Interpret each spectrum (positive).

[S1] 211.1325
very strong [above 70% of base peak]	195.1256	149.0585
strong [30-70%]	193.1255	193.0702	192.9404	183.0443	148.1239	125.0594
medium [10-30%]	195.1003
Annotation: Tentative composition C12H19O3+. Retention time: 4.5 min.

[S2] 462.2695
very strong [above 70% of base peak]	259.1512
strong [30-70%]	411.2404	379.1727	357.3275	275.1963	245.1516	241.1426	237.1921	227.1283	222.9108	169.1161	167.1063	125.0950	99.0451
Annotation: By mass alone: 99.0451 C5H7O2+. Formula: undetermined. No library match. Retention time: 4.6 min.

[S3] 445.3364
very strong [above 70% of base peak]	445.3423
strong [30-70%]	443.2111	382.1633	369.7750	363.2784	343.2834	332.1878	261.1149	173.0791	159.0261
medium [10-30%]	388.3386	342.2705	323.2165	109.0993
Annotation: Tentative composition C25H46N2NaO3+. This ion alone may not settle the call. Much of the strong signal is not assigned to this ion. Retention time: 5.8 min.

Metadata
Species: Homo sapiens
MS platform: maXis
Clinical group: healthy
Method: C18 positive ESI, maXis Q-TOF
Time: week 0.5
Treatment: personal products before study
Material: skin swab, Face
Title: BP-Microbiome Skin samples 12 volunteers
